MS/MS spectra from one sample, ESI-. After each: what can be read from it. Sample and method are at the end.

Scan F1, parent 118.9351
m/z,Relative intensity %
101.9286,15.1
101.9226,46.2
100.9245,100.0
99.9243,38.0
Likely inorganic or metal-containing ion. A better scan would help confirm this. (p = 0.78) The spectrum may be mixed. Retention time: 4.2 min. Energy setting: 21.5.

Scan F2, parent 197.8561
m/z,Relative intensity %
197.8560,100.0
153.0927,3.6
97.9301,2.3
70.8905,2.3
Likely inorganic or metal-containing ion. A better scan would help confirm this. (p = 0.78). Retention time: 4.2 min. Energy setting: 21.5.

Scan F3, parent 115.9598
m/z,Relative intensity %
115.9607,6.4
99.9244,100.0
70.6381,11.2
Likely inorganic or metal-containing ion. A better scan would help confirm this. (p = 0.78) The spectrum may be mixed. Retention time: 4.2 min. Energy setting: 21.5.

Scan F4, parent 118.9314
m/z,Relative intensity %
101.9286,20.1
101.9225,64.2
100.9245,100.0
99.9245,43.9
Likely inorganic or metal-containing ion. (p = 0.80) The spectrum may be mixed. Retention time: 4.2 min. Energy setting: 21.5.

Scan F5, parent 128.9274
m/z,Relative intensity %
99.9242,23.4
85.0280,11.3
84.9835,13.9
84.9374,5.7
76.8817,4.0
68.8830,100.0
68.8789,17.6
Likely inorganic or metal-containing ion. A better scan would help confirm this. (p = 0.78) The spectrum may be mixed. Retention time: 4.2 min. Energy setting: 21.5.

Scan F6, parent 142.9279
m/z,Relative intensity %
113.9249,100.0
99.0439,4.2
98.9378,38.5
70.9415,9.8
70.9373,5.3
Likely inorganic or metal-containing ion. (p = 0.80). Retention time: 4.2 min. Energy setting: 21.5.

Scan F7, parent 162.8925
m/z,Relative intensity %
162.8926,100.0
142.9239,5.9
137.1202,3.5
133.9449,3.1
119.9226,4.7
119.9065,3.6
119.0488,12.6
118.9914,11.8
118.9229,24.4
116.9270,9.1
Likely inorganic or metal-containing ion. A better scan would help confirm this. (p = 0.78) The spectrum may be mixed. Retention time: 4.2 min. Energy setting: 21.5.

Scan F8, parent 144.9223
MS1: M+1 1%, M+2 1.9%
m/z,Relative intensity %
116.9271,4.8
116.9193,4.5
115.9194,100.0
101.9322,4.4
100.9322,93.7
Likely inorganic or metal-containing ion. (p = 0.80). Retention time: 4.3 min. Energy setting: 21.5.

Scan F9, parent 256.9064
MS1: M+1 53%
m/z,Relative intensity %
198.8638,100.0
Likely inorganic or metal-containing ion. A better scan would help confirm this. (p = 0.78). Retention time: 4.3 min. Energy setting: 21.5.

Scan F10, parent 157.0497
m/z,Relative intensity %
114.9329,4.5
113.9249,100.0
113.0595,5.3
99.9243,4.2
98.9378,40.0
Likely inorganic or metal-containing ion. (p = 0.80) The spectrum may be mixed. Retention time: 4.3 min. Energy setting: 21.5.

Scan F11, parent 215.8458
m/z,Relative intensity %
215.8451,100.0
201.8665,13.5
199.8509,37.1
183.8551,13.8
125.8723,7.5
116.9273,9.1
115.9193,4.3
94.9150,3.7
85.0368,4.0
Likely inorganic or metal-containing ion. (p = 0.80). Retention time: 4.3 min. Energy setting: 21.5.

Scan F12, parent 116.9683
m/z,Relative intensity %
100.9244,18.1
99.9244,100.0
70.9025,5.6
Likely inorganic or metal-containing ion. A better scan would help confirm this. (p = 0.78) The spectrum may be mixed. Retention time: 4.3 min. Energy setting: 21.5.

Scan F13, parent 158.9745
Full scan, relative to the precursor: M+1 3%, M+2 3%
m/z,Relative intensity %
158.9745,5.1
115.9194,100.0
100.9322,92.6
Likely inorganic or metal-containing ion. (p = 0.80). Retention time: 4.3 min. Energy setting: 21.5.

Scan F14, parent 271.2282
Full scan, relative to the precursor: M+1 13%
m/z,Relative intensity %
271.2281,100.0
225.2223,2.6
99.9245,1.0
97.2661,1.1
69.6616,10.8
Ion formula C16H31O3-; adduct and structure open. A better scan would help confirm this. Retention time: 4.3 min. Energy setting: 21.5.

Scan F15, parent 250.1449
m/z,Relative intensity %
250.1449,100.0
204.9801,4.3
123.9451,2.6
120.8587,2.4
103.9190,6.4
Likely inorganic or metal-containing ion. A better scan would help confirm this. (p = 0.78) The spectrum may be mixed. Retention time: 4.3 min. Energy setting: 21.5.

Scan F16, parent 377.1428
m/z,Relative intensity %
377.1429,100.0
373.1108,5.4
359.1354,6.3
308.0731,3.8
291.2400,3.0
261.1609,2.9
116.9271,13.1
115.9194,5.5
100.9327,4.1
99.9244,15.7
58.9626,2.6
Likely iron adduct ion: FeC16H32NO3Cl-. (p = 0.59). Retention time: 4.3 min. Energy setting: 21.5.

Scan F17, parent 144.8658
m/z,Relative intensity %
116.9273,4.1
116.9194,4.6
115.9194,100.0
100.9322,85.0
Likely inorganic or metal-containing ion. (p = 0.80) The spectrum may be mixed. Retention time: 4.3 min. Energy setting: 21.5.

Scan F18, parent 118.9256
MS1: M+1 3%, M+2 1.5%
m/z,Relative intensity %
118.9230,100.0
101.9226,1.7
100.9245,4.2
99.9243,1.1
Likely inorganic or metal-containing ion. (p = 0.80). Retention time: 4.3 min. Energy setting: 21.5.

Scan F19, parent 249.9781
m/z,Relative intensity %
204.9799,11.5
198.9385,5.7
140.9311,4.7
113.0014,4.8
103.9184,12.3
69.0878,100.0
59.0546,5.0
Likely inorganic or metal-containing ion. A better scan would help confirm this. (p = 0.78) The spectrum may be mixed. Retention time: 4.3 min. Energy setting: 21.5.

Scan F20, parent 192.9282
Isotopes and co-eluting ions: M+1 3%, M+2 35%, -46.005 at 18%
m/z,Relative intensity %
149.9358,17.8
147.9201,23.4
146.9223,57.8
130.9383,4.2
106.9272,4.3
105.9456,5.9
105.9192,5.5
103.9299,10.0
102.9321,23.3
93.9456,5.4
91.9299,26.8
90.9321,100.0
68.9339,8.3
Likely inorganic or metal-containing ion. (p = 0.80). Retention time: 4.3 min. Energy setting: 21.5.

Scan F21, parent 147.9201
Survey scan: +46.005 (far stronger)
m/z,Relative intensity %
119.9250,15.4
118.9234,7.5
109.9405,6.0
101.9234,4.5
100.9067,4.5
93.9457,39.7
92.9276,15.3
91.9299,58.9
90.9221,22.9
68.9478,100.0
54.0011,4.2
Likely inorganic or metal-containing ion. (p = 0.80). Retention time: 4.4 min. Energy setting: 21.5.

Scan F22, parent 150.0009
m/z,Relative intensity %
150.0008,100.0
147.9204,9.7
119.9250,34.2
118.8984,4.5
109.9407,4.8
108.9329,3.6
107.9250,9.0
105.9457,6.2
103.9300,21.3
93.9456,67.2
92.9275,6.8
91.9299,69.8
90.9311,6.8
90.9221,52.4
Likely inorganic or metal-containing ion. (p = 0.80) The spectrum may be mixed. Retention time: 4.4 min. Energy setting: 21.5.

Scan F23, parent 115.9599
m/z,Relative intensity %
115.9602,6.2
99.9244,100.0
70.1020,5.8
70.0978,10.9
Likely inorganic or metal-containing ion. A better scan would help confirm this. (p = 0.78) The spectrum may be mixed. Retention time: 4.4 min. Energy setting: 21.5.

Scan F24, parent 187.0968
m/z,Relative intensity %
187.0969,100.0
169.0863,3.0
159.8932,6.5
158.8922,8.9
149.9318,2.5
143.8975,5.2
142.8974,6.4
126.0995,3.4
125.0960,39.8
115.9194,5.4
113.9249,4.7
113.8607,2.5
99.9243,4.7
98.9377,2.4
Likely inorganic or metal-containing ion. A better scan would help confirm this. (p = 0.78). Retention time: 4.4 min. Energy setting: 21.5.

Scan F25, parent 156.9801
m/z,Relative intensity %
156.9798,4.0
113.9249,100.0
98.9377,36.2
Likely inorganic or metal-containing ion. (p = 0.80). Retention time: 4.4 min. Energy setting: 21.5.

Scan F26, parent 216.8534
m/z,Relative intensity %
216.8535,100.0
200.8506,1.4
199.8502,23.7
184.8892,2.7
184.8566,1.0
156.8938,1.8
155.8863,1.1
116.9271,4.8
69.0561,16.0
Likely inorganic or metal-containing ion. (p = 0.80). Retention time: 4.4 min. Energy setting: 21.5.

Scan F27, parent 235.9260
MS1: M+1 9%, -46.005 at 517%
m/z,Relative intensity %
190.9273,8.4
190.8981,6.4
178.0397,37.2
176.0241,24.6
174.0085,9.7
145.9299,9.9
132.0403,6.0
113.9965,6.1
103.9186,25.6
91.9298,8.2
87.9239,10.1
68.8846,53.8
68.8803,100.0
Likely inorganic or metal-containing ion. (p = 0.80). Retention time: 4.4 min. Energy setting: 21.5.

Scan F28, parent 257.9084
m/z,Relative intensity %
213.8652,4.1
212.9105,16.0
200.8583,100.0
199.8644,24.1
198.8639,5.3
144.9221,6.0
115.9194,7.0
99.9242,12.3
Likely inorganic or metal-containing ion. (p = 0.80). Retention time: 4.4 min. Energy setting: 21.5.

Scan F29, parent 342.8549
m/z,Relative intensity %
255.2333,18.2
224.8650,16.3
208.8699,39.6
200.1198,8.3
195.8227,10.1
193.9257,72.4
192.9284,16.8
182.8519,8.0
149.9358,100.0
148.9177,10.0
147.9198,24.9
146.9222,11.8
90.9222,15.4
Likely inorganic or metal-containing ion. (p = 0.80). Retention time: 4.5 min. Energy setting: 21.5.

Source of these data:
Organism: Solanum lycopersicum
MS platform: Thermo Q Exactive Plus Orbitrap
Preparation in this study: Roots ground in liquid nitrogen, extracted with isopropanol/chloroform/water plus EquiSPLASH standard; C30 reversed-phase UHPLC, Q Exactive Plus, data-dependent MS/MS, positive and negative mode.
Run details: material: roots; treatment: control (no waterlogging); extract: isopropanol/chloroform/methanol lipid extraction; method: C30 reversed phase, negative mode; strain: Moneymaker
Data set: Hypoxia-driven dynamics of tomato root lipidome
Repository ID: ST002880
